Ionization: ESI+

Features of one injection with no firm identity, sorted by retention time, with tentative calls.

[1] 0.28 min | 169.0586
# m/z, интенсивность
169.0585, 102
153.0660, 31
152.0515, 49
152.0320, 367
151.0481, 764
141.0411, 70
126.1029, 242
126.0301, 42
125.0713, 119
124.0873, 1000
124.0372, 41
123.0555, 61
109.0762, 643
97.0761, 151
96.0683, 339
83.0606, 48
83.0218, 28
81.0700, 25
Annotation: Composition C5H10N2NaO3+; not identified further.

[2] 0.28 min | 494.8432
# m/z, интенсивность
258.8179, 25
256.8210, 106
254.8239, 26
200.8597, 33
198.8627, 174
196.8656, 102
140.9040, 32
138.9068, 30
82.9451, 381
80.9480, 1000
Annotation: Reads as inorganic or metal-containing ion. Confidence 0.80.

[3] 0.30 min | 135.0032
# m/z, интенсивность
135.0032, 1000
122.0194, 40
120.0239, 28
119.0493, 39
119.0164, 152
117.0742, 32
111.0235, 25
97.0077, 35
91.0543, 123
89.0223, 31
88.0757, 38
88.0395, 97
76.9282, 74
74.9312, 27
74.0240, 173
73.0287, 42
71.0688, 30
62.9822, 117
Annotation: No formula scored well. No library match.

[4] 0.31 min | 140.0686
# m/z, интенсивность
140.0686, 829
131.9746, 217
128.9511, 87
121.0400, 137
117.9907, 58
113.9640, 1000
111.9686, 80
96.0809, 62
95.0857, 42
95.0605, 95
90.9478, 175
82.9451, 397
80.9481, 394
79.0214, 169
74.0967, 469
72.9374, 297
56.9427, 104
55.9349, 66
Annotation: Reads as inorganic or metal-containing ion. A better scan would help confirm this. Confidence 0.78.

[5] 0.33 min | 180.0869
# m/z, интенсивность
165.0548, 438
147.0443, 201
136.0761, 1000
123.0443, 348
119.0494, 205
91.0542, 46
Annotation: Tentative composition C6H14NO5+. A better scan would help confirm this. Much of the strong signal is not assigned to this ion.

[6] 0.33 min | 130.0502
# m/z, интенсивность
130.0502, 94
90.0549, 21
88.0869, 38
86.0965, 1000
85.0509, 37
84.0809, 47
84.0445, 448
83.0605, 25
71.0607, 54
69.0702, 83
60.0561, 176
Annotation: Composition C5H8NO3+; not identified further. Much of the strong signal is not assigned to this ion.

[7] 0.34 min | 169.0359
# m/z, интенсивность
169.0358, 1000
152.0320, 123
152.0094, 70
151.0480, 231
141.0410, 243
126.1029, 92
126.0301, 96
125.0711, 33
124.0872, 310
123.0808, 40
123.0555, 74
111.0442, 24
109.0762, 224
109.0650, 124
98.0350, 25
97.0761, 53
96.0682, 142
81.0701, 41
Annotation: Composition C5H5N4O3+; not identified further.

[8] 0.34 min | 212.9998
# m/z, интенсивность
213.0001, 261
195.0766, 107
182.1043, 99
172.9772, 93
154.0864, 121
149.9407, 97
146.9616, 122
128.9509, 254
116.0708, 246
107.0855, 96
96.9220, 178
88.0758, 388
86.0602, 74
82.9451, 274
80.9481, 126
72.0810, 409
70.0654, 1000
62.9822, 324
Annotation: Reads as inorganic or metal-containing ion. A better scan would help confirm this. Confidence 0.78.

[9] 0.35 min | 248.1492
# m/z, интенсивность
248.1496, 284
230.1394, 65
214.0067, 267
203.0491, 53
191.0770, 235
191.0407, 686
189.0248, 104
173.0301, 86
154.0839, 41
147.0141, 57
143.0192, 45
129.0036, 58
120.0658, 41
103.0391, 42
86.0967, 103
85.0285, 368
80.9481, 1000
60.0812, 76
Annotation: Tentative composition C11H22NO5+. This ion alone may not settle the call. Much of the strong signal is not assigned to this ion.

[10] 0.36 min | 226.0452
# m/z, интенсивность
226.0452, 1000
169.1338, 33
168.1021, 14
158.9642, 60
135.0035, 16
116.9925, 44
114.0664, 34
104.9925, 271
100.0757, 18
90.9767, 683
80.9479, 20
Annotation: Reads as inorganic or metal-containing ion. Confidence 0.80.

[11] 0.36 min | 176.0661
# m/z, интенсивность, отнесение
176.0661, 1000, C5H10N3O4+ precursor
160.0754, 23, 
159.0766, 56, 
158.0926, 71, 
157.1086, 14, 
130.1230, 16, 
130.0979, 83, 
117.0742, 24, 
116.0709, 260, 
115.0870, 21, 
113.0712, 39, 
112.0871, 18, 
88.0393, 13, 
80.0497, 19, 
72.0810, 16, C4H10N+
71.0688, 18, 
70.0655, 363, C4H8N+
60.0561, 242, 
Annotation: Likely formula C5H9N3O4 ([M+H]+, ion C5H10N3O4+). A better scan would help confirm this. Confidence 0.70.
Structure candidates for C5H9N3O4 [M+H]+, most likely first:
  Guanidinosuccinate, N=C(N)NC(CC(=O)O)C(=O)O (0.43)
  something else (0.57)

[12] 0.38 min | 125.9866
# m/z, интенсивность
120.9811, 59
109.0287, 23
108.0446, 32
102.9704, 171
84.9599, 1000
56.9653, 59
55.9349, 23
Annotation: Probably not a sample metabolite as such: calcium adduct ion, CaC3H4NO2+. Confidence 0.65.

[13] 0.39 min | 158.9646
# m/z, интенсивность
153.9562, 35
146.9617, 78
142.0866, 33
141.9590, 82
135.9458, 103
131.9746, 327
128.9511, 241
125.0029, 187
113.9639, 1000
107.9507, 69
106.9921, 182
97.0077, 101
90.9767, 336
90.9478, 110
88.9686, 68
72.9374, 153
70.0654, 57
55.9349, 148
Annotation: Reads as inorganic or metal-containing ion. Confidence 0.80.

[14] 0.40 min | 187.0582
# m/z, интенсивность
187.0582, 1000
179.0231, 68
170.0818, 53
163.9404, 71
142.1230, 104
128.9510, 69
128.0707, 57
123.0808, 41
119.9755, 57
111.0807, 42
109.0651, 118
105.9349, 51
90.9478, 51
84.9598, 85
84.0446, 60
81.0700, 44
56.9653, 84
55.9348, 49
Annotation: Tentative composition C6H12NaO5+. This spectrum alone may not be enough to confirm it.

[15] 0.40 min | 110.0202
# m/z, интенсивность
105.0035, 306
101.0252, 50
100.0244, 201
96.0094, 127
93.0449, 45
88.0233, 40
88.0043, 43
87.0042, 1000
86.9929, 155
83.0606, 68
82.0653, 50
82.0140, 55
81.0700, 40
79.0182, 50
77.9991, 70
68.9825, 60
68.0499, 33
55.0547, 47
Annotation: Probably not a sample metabolite as such: magnesium adduct ion, MgC2H4N3O+. Confidence 0.65.

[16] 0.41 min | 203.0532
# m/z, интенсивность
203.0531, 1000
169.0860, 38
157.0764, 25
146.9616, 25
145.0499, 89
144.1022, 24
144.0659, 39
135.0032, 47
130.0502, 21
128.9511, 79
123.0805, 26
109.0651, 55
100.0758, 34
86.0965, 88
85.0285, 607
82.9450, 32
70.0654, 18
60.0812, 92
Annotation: Fragments with one fitting formula: 85.0285 C4H5O2+. Often a marker: 85.0285 (the acylcarnitine marker); isomers are possible. No formula scored well. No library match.

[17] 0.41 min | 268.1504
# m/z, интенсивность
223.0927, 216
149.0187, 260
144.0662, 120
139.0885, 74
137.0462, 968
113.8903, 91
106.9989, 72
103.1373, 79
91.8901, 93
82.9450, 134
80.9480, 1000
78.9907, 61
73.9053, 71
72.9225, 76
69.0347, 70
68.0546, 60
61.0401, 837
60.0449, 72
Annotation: Neutral losses: C2H7N to 223.0927. Fragments with one fitting formula: 137.0462 C5H5N4O+, 60.0449 C2H6NO+. No formula scored well. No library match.

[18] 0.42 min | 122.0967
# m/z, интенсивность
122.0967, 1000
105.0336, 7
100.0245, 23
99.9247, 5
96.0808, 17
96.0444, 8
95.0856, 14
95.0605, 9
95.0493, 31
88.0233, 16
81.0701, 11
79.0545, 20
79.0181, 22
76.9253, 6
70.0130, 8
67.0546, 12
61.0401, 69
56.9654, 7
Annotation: Tentative composition C8H12N+. A better scan would help confirm this.

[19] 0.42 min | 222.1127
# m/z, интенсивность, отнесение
222.1127, 963, C12H16NO3+ precursor
200.9730, 172, 
178.1230, 492, C11H16NO+
177.9568, 109, 
165.0549, 300, C9H9O3+
164.9206, 123, 
163.0392, 156, C9H7O3+
155.9750, 180, 
145.0500, 137, 
144.0659, 180, C6H10NO3+
135.0444, 122, C8H7O2+
119.0495, 537, C8H7O+
97.0286, 183, C5H5O2+
93.0701, 238, C7H9+
85.0286, 144, C4H5O2+
61.0401, 1000, 
60.0449, 162, C2H6NO+
58.0657, 583, C3H8N+
Annotation: Composition C12H16NO3+; not identified further. Confidence 1.00.

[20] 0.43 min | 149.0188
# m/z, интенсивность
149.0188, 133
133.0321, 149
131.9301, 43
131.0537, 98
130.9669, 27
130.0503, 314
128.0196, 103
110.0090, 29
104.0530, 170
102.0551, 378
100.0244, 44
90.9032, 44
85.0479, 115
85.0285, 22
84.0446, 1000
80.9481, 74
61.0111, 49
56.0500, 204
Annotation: No formula scored well. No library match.

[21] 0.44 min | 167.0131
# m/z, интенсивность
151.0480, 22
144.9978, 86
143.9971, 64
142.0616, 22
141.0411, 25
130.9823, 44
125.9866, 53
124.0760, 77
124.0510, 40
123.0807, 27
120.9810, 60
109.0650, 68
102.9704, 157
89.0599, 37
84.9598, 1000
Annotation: Reads as inorganic or metal-containing ion. Confidence 0.80.

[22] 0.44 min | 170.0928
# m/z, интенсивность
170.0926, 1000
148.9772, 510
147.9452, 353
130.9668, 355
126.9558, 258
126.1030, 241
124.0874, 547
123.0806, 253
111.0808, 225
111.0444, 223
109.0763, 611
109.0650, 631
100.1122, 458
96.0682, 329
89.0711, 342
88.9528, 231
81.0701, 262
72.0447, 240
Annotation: Likely formula C7H11N3O2 ([M+H]+, ion C7H12N3O2+).

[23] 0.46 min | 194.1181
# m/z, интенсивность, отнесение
194.1181, 1000, C11H16NO2+ precursor
172.9929, 39, 
172.9779, 79, 
170.9732, 106, 
154.9671, 35, 
149.9616, 94, 
149.0600, 64, C9H9O2+
142.9784, 54, 
135.0444, 433, C8H7O2+
135.0032, 44, 
131.9511, 65, 
128.9513, 52, 
126.9723, 52, 
125.9644, 39, 
113.9641, 34, 
89.0597, 103, 
80.9481, 44, 
58.0656, 177, C3H8N+
Annotation: Tentative composition C11H16NO2+. Confidence 0.66.
Structure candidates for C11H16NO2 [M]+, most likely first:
  (3-carboxyphenyl)methyl-trimethylazanium, C[N+](C)(C)Cc1cccc(C(=O)O)c1 (0.47)
  (4-carboxyphenyl)methyl-trimethylazanium, C[N+](C)(C)Cc1ccc(C(=O)O)cc1 (0.05)
  something else (0.48)

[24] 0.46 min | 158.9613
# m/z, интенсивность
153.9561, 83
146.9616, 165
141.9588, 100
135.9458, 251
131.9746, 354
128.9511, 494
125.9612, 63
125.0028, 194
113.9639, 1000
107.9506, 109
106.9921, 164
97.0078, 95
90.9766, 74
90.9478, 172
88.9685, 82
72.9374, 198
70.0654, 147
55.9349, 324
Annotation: Reads as inorganic or metal-containing ion. Confidence 0.80.

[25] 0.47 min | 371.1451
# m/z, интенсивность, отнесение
318.0973, 100, C16H16NO6+
308.7582, 69, 
282.0726, 83, 
270.0757, 83, C15H12NO4+
268.8188, 69, 
210.0961, 79, 
210.0504, 715, 
209.0924, 561, C10H13N2O3+
192.0658, 1000, C10H10NO3+
163.0868, 97, C9H11N2O+
146.0605, 169, C9H8NO+
136.0760, 259, C8H10NO+
120.0447, 85, C7H6NO+
100.9824, 71, 
94.0652, 451, C6H8N+
85.0285, 96, C4H5O2+
80.9481, 225, 
56.9302, 71, 
Annotation: [M+H]+ of C16H22N2O8; best candidate, uncertain: NC(CC(=O)c1ccccc1NC1OC(CO)C(O)C(O)C1O)C(=O)O. Confidence 0.60.
Structure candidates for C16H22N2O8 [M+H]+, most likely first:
  NC(CC(=O)c1ccccc1NC1OC(CO)C(O)C(O)C1O)C(=O)O (0.60)
  something else (0.40)
